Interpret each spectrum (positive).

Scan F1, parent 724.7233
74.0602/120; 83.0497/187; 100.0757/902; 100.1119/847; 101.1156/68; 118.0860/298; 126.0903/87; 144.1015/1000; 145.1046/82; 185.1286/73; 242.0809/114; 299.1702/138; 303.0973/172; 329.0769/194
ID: By mass alone: 118.0860 C5H12NO2+, 100.1119 C6H14N+, 83.0497 C5H7O+, 74.0602 C3H8NO+. Formula candidates: C46H94NO4+, score 0.21. tR 2.5 min.

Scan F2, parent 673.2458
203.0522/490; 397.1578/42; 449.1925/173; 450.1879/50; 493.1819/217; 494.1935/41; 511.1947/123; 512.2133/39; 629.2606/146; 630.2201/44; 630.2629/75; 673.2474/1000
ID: Tentatively CC1(C)OC2CC(=O)OCC23C1CC(=O)C1(C)C3CCC(C)(C(OC2OC(CO)C(O)C(O)C2O)c2ccoc2)C12OC2C(=O)O or a related isomer (C32H42O14, [M+Na]+). Class: Prenol lipids. (p = 0.56). tR 3.2 min.
Peak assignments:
  203.0522: C6H12NaO6+
  397.1578: C21H26NaO6+
  493.1819: C26H30NaO8+
  673.2474: C32H42NaO14+ (precursor)
Chance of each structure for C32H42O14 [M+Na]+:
  CC1(C)OC2CC(=O)OCC23C1CC(=O)C1(C)C3CCC(C)(C(OC2OC(CO)C(O)C(O)C2O)c2ccoc2)C12OC2C(=O)O: 0.56
  Ichangin 4-glucoside, CC(C)(O)C1CC(=O)C2(C)C(CCC3(C)C(c4ccoc4)OC(=O)C4OC432)C12COC(=O)CC2OC1OC(CO)C(O)C(O)C1O: 0.06
  CC(C)(OC1OC(CO)C(O)C(O)C1O)C1CC(=O)C2(C)C(CCC3(C)C(c4ccoc4)OC(=O)C4OC432)C12COC(=O)CC2O: 0.04
  CC(C)(O)C1CC(=O)C2(C)C(CCC3(C)C(OC4OC(CO)C(O)C(O)C4O)(c4ccoc4)OC(=O)C4OC423)C1(C)C=CC(=O)O: 0.04
  other: 0.30

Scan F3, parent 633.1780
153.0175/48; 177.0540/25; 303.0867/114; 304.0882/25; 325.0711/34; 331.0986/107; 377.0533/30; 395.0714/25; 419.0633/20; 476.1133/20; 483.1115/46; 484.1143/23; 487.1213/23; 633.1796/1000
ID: [M+Na]+ of C28H34O15; probably Neohesperidin, COc1ccc(C2CC(=O)c3c(O)cc(OC4OC(CO)C(O)C(O)C4OC4OC(C)C(O)C(O)C4O)cc3O2)cc1O or a near isomer. Class: Flavonoids. (p = 0.87). tR 3.5 min.
Peak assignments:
  153.0175: C7H5O4+
  177.0540: C10H9O3+
  303.0867: C16H15O6+
  395.0714: C19H16NaO8+
  419.0633: C19H15O11+
  633.1796: C28H34NaO15+ (precursor)
Chance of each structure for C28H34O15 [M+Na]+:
  Neohesperidin, COc1ccc(C2CC(=O)c3c(O)cc(OC4OC(CO)C(O)C(O)C4OC4OC(C)C(O)C(O)C4O)cc3O2)cc1O: 0.10
  Hesperidin, COc1ccc(C2CC(=O)c3c(O)cc(OC4OC(COC5OC(C)C(O)C(O)C5O)C(O)C(O)C4O)cc3O2)cc1O: 0.06
  COc1cc(C2CC(=O)c3c(O)cc(OC4OC(CO)C(O)C(O)C4OC4OC(C)C(O)C(O)C4O)cc3O2)ccc1O: 0.06
  COc1ccc(C=CC(=O)c2c(O)cc(OC3OC(CO)C(O)C(O)C3OC3OC(C)C(O)C(O)C3O)cc2O)cc1O: 0.06
  Clematin, COc1cc(C2CC(=O)c3c(O)cc(OC4OC(COC5OC(C)C(O)C(O)C5O)C(O)C(O)C4O)cc3O2)ccc1O: 0.04
  other: 0.68

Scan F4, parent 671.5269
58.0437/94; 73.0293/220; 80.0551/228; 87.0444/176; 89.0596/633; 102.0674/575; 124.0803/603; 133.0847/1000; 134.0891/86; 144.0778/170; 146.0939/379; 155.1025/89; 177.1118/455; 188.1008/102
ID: By mass alone: 89.0596 C4H9O2+, 87.0444 C4H7O2+, 73.0293 C3H5O2+. tR 5.2 min.

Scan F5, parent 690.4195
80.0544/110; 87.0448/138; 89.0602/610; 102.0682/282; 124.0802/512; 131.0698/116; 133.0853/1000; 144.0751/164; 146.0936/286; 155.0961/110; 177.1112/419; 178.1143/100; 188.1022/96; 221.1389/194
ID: By mass alone: 144.0751 C5H10N3O2+, 89.0602 C4H9O2+, 87.0448 C4H7O2+. tR 5.2 min.

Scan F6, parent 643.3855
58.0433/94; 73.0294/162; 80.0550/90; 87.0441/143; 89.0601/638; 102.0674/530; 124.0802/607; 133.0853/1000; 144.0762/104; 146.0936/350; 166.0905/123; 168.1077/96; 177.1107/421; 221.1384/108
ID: Ion formula probably C30H59O14+. (p = 0.76). tR 5.2 min.
Peak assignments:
  73.0294: C3H5O2+
  87.0441: C4H7O2+
  89.0601: C4H9O2+
  133.0853: C6H13O3+
  177.1107: C8H17O4+
  221.1384: C10H21O5+
Chance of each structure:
  HO-PEG15-OH, OCCOCCOCCOCCOCCOCCOCCOCCOCCOCCOCCOCCOCCOCCOCCO as [M+H-2H2O]+: 0.30
  CCCCOCCOCCOCCOCCOCCOCCOCCOCCOCCOCCOC(=O)CCCCC(=O)O as [M+H]+: 0.07
  CCOC(=O)CCOCCOCCOCCOCCOCCOCCOCCOCCOCCOCCC(=O)OC(C)(C)C as [M+H]+: 0.05
  CCOC(=O)CCOCCOCCOCCOCCOCCOCCOCCOCCOCCOCCOC1CCCCO1 as [M+H]+: 0.03
  other: 0.55

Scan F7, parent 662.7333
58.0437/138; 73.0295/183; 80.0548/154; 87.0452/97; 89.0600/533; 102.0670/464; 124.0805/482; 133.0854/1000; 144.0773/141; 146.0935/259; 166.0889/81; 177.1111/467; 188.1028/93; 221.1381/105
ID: By mass alone: 89.0600 C4H9O2+, 87.0452 C4H7O2+, 73.0295 C3H5O2+. tR 5.2 min.

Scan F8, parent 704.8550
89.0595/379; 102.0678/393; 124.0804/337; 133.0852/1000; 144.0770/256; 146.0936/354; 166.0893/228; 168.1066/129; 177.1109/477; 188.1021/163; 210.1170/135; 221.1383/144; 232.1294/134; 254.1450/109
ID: By mass alone: 89.0595 C4H9O2+. tR 5.2 min.

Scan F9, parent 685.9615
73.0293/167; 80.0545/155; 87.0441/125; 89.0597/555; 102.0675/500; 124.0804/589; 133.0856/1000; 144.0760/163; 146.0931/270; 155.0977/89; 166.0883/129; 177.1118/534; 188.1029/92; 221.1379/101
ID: By mass alone: 89.0597 C4H9O2+, 87.0441 C4H7O2+, 73.0293 C3H5O2+. tR 5.2 min.

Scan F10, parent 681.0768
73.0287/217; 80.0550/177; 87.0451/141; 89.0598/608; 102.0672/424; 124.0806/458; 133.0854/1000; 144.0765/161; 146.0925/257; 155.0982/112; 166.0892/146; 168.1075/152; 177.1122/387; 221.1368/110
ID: By mass alone: 89.0598 C4H9O2+, 87.0451 C4H7O2+, 73.0287 C3H5O2+. tR 5.2 min.

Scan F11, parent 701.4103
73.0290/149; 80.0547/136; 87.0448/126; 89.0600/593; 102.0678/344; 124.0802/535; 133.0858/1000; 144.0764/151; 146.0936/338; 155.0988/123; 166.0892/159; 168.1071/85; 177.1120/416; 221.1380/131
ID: By mass alone: 89.0600 C4H9O2+, 87.0448 C4H7O2+, 73.0290 C3H5O2+. tR 5.2 min.

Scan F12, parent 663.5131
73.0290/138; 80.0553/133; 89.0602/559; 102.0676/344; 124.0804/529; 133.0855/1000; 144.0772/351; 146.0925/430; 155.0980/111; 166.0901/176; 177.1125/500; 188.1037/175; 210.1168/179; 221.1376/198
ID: By mass alone: 89.0602 C4H9O2+, 73.0290 C3H5O2+. tR 5.3 min.

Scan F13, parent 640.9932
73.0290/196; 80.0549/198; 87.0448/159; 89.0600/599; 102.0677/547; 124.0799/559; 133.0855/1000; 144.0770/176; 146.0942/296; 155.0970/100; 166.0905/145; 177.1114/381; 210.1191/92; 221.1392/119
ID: By mass alone: 89.0600 C4H9O2+, 87.0448 C4H7O2+, 73.0290 C3H5O2+. tR 5.3 min.

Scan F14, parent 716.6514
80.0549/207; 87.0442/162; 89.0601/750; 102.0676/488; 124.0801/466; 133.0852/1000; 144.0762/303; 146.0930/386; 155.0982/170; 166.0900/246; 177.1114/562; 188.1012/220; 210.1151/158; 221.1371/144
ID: By mass alone: 89.0601 C4H9O2+, 87.0442 C4H7O2+. tR 5.3 min.

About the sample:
Species: Homo sapiens
Mass spectrometer: impact
Treatment: surgery (ileocolonic resection or colectomy)
Clinical group: Crohn's disease
Material: feces
Study: SEED Grants - IBD Fecal
